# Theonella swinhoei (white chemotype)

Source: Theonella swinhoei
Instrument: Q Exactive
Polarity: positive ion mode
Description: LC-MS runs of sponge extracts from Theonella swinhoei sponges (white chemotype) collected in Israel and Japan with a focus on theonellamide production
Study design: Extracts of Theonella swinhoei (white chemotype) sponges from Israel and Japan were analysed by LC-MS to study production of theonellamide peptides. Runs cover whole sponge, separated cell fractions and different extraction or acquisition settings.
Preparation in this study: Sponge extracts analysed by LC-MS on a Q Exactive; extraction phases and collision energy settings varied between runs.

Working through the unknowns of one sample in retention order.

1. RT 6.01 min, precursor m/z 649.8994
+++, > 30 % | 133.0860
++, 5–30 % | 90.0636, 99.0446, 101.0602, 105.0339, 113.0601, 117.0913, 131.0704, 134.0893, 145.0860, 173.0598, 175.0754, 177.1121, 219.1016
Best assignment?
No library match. Formula: undetermined. By mass alone: 117.0913 C6H13O2+, 113.0601 C6H9O2+, 101.0602 C5H9O2+, 99.0446 C5H7O2+.

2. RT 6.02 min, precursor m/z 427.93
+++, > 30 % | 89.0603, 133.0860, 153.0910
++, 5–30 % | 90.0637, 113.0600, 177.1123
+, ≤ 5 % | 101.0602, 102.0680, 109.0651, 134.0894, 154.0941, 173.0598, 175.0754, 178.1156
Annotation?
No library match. Formula: undetermined. By mass alone: 113.0600 C6H9O2+, 89.0603 C4H9O2+.

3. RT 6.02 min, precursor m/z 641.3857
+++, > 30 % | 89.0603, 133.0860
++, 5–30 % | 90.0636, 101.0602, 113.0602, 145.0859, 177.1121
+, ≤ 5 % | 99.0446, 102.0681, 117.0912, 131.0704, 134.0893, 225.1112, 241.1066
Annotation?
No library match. Formula: undetermined. By mass alone: 113.0602 C6H9O2+, 101.0602 C5H9O2+, 89.0603 C4H9O2+.

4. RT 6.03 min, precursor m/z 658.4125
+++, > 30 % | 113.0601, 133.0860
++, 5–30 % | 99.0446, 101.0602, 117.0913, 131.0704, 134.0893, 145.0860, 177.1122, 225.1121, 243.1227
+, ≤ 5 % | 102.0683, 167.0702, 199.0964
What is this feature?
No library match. Formula: undetermined. By mass alone: 117.0913 C6H13O2+, 113.0601 C6H9O2+, 101.0602 C5H9O2+, 99.0446 C5H7O2+.

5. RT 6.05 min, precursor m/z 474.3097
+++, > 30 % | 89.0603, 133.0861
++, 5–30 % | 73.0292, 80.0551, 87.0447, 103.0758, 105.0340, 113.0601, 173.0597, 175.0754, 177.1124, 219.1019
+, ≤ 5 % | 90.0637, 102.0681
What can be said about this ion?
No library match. Formula: undetermined. By mass alone: 113.0601 C6H9O2+, 103.0758 C5H11O2+, 89.0603 C4H9O2+, 87.0447 C4H7O2+, 73.0292 C3H5O2+.

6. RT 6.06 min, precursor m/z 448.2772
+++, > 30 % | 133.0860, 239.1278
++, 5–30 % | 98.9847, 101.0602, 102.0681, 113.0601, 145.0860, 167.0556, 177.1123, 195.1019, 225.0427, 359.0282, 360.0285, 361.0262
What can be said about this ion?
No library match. Formula: undetermined. By mass alone: 113.0601 C6H9O2+, 101.0602 C5H9O2+.

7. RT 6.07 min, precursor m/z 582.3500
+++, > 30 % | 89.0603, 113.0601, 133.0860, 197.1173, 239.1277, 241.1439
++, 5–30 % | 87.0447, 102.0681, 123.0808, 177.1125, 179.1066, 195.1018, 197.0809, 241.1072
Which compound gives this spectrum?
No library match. Formula: undetermined. By mass alone: 123.0808 C8H11O+, 113.0601 C6H9O2+, 89.0603 C4H9O2+, 87.0447 C4H7O2+.

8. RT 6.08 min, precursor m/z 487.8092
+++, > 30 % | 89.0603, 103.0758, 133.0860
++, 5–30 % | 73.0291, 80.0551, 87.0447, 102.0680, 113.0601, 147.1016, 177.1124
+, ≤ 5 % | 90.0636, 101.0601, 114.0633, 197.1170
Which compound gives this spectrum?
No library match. Formula: undetermined. By mass alone: 113.0601 C6H9O2+, 103.0758 C5H11O2+, 89.0603 C4H9O2+, 87.0447 C4H7O2+, 73.0291 C3H5O2+.

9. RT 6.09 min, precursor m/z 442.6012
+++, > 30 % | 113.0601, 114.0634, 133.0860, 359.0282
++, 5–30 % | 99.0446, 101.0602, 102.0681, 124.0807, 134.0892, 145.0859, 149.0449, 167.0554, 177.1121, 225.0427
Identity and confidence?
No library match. Formula: undetermined. By mass alone: 113.0601 C6H9O2+, 101.0602 C5H9O2+, 99.0446 C5H7O2+.

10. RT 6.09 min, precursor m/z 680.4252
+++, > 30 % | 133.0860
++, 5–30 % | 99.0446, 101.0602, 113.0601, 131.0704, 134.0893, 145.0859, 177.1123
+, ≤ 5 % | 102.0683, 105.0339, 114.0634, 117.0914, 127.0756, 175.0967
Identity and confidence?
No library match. Formula: undetermined. By mass alone: 113.0601 C6H9O2+, 101.0602 C5H9O2+, 99.0446 C5H7O2+.

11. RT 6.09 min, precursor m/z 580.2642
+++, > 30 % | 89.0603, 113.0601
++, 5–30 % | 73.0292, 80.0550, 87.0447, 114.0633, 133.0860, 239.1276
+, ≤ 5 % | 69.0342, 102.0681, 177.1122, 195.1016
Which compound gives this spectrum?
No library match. Formula: undetermined. By mass alone: 113.0601 C6H9O2+, 89.0603 C4H9O2+, 87.0447 C4H7O2+, 73.0292 C3H5O2+.

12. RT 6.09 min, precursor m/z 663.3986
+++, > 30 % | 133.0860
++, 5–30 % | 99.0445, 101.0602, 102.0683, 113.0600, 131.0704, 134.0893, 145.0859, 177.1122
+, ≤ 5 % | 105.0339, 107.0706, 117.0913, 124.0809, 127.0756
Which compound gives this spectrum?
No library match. Formula: undetermined. By mass alone: 113.0600 C6H9O2+, 101.0602 C5H9O2+, 99.0445 C5H7O2+.

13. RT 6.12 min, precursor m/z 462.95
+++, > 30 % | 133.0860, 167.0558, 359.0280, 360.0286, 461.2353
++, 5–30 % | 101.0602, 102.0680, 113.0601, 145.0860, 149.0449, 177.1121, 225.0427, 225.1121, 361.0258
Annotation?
Likely metal adduct ion.

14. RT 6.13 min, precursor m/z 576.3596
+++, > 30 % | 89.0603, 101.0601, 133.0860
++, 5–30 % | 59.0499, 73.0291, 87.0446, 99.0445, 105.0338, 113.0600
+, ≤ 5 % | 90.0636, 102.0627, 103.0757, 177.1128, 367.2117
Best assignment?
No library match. Formula: undetermined. By mass alone: 113.0600 C6H9O2+, 101.0601 C5H9O2+, 99.0445 C5H7O2+, 89.0603 C4H9O2+, 87.0446 C4H7O2+, 73.0291 C3H5O2+, 59.0499 C3H7O+.

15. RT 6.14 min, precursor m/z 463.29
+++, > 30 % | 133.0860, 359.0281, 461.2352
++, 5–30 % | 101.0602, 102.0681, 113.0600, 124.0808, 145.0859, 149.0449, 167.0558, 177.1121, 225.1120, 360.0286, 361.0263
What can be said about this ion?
Likely siloxane background ion.

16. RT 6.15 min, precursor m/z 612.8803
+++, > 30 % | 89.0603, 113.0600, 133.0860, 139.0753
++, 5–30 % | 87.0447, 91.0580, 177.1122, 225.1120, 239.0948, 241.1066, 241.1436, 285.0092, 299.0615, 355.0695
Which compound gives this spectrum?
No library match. Formula: undetermined. By mass alone: 113.0600 C6H9O2+, 89.0603 C4H9O2+, 87.0447 C4H7O2+.

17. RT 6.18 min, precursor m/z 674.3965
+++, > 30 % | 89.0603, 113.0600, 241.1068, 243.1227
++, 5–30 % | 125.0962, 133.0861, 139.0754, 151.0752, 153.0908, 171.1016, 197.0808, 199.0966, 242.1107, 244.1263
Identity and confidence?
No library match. Formula: undetermined. By mass alone: 113.0600 C6H9O2+, 89.0603 C4H9O2+.

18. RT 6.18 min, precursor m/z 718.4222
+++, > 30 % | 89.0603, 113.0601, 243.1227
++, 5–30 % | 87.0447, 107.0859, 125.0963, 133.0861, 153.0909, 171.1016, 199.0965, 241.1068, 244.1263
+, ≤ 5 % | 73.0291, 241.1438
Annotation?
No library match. Formula: undetermined. By mass alone: 113.0601 C6H9O2+, 107.0859 C8H11+, 89.0603 C4H9O2+, 87.0447 C4H7O2+.

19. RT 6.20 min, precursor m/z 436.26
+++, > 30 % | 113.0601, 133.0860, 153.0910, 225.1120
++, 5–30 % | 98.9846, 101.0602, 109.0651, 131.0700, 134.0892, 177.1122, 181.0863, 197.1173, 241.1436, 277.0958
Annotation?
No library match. Formula: undetermined. By mass alone: 113.0601 C6H9O2+, 109.0651 C7H9O+, 101.0602 C5H9O2+.

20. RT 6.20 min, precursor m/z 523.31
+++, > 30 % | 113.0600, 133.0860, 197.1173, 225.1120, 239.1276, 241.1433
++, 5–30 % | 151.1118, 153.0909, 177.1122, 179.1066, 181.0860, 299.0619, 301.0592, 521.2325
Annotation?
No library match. Formula: undetermined. By mass alone: 113.0600 C6H9O2+.

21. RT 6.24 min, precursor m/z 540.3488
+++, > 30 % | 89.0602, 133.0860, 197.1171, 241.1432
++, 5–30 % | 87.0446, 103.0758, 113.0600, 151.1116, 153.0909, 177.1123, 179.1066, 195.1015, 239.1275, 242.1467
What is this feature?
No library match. Formula: undetermined. By mass alone: 113.0600 C6H9O2+, 103.0758 C5H11O2+, 89.0602 C4H9O2+, 87.0446 C4H7O2+.

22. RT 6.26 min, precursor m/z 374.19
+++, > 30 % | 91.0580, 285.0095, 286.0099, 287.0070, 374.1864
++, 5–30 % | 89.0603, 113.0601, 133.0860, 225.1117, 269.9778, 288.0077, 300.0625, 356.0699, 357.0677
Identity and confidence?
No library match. Formula: undetermined. By mass alone: 113.0601 C6H9O2+, 89.0603 C4H9O2+.

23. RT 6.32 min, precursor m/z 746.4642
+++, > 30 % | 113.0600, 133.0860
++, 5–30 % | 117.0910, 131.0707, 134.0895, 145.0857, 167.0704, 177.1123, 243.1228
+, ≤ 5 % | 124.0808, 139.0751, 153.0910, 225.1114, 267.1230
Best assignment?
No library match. Formula: undetermined. By mass alone: 131.0707 C6H11O3+, 113.0600 C6H9O2+.

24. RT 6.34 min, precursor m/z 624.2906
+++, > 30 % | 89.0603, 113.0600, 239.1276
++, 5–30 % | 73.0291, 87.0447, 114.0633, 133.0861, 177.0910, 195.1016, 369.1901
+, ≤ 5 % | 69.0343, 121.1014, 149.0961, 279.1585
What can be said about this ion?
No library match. Formula: undetermined. By mass alone: 113.0600 C6H9O2+, 89.0603 C4H9O2+, 87.0447 C4H7O2+, 73.0291 C3H5O2+.

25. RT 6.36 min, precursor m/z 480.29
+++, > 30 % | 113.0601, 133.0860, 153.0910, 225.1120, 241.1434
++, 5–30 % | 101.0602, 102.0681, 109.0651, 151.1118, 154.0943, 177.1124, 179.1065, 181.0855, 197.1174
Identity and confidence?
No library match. Formula: undetermined. By mass alone: 113.0601 C6H9O2+, 109.0651 C7H9O+, 101.0602 C5H9O2+.

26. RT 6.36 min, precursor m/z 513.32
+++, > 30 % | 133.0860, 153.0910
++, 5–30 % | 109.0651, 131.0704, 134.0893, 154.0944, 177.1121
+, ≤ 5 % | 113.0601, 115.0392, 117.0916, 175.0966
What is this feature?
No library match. Formula: undetermined. By mass alone: 109.0651 C7H9O+.

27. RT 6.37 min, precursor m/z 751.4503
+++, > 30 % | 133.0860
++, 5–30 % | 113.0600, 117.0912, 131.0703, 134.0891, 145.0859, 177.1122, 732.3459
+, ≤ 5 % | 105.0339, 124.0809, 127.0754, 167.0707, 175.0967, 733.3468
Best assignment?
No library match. Formula: undetermined. By mass alone: 117.0912 C6H13O2+, 113.0600 C6H9O2+.

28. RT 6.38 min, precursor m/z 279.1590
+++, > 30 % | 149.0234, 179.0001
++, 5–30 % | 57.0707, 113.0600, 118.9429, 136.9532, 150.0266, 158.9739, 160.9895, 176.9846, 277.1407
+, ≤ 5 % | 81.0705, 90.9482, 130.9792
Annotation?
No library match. Formula: undetermined. By mass alone: 113.0600 C6H9O2+, 57.0707 C4H9+.

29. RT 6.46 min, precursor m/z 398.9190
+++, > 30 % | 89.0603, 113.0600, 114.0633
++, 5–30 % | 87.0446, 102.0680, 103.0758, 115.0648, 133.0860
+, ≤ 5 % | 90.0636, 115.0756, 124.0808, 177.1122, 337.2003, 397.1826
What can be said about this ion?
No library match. Formula: undetermined. By mass alone: 113.0600 C6H9O2+, 103.0758 C5H11O2+, 89.0603 C4H9O2+, 87.0446 C4H7O2+.
